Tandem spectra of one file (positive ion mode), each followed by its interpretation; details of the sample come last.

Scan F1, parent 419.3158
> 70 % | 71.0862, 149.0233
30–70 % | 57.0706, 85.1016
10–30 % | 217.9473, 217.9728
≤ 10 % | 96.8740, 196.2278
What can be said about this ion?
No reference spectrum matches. No formula scored well. Low-mass fragments fit 149.0233 C8H5O3+, 85.1016 C6H13+, 71.0862 C5H11+. Possible markers: 149.0233 (phthalate). RT 286 s.

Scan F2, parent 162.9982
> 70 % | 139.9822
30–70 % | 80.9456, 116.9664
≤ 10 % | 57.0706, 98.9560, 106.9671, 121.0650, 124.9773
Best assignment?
Reads as inorganic or metal-containing ion. Confidence 0.80. RT 304 s.

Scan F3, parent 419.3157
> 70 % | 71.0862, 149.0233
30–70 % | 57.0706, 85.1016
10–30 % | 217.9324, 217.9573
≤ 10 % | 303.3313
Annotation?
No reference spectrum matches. No formula scored well. Low-mass fragments fit 85.1016 C6H13+, 71.0862 C5H11+. RT 306 s.

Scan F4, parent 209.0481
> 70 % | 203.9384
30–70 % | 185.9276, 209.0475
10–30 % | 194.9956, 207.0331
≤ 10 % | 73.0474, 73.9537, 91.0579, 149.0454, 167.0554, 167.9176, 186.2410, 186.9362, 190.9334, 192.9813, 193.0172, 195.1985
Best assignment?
Reads as inorganic or metal-containing ion. This scan alone may not settle the call. Confidence 0.78. RT 318 s.

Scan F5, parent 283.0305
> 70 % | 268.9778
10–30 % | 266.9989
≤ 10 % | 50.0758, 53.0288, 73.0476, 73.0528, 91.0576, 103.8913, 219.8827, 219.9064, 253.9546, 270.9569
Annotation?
Reads as inorganic or metal-containing ion. Confidence 0.80. RT 318 s.

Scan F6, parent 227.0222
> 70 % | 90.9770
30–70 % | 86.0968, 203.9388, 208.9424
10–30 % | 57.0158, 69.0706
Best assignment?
Reads as inorganic or metal-containing ion. Confidence 0.80. RT 331 s.

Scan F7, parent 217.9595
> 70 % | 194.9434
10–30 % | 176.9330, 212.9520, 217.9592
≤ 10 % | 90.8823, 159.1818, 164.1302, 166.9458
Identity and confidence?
Reads as inorganic or metal-containing ion. Confidence 0.80. RT 333 s.

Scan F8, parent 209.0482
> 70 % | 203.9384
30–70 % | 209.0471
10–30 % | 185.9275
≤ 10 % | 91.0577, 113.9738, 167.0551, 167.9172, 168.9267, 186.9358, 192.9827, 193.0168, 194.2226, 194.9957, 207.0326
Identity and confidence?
Reads as inorganic or metal-containing ion. This scan alone may not settle the call. Confidence 0.78. RT 343 s.

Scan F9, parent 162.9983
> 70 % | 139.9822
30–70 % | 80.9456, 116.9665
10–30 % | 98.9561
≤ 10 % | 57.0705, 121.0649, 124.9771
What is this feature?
Reads as inorganic or metal-containing ion. Confidence 0.80. RT 346 s.

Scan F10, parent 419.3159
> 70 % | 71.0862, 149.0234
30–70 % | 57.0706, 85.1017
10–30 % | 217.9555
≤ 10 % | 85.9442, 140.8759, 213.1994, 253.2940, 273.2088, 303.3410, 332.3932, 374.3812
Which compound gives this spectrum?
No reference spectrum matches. Candidate ion formulas, none certain: C26H43O4+ (47% of fragment height). Top candidate: [M+H]+ of C26H42O4. Under C26H43O4+: assigned ions: 149.0234 C8H5O3+, 85.1017 C6H13+, 71.0862 C5H11+, 57.0706 C4H9+. RT 348 s.

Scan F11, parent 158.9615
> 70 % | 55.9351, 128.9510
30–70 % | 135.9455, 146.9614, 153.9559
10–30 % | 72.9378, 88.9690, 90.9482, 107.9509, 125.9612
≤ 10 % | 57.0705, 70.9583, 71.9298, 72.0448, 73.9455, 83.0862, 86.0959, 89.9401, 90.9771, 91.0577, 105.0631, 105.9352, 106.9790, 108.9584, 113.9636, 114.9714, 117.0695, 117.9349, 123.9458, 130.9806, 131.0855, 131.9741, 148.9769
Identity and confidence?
Reads as inorganic or metal-containing ion. Confidence 0.80. RT 351 s.

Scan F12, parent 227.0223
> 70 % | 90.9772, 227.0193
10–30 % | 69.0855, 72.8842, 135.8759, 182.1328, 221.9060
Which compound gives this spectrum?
Reads as inorganic or metal-containing ion. Confidence 0.65. RT 352 s.

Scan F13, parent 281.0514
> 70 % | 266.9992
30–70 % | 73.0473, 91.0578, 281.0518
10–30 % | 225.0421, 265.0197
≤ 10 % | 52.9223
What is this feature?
Reads as siloxane background ion. Confidence 0.95. RT 355 s.

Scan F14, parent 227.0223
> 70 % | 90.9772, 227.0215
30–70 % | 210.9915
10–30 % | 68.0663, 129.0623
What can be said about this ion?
Reads as inorganic or metal-containing ion. This scan alone may not settle the call. Confidence 0.78. RT 378 s.

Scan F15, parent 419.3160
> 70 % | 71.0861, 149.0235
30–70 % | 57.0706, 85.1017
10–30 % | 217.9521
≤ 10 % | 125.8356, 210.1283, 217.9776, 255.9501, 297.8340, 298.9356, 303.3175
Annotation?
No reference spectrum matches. No formula scored well. Low-mass fragments fit 149.0235 C8H5O3+, 85.1017 C6H13+, 71.0861 C5H11+. Possible markers: 149.0235 (phthalate). RT 379 s.

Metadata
Acquired on: Q Exactive HF
Sample: method: C18 reverse phase, positive ESI, Q Exactive HF; run type: blank
Dataset: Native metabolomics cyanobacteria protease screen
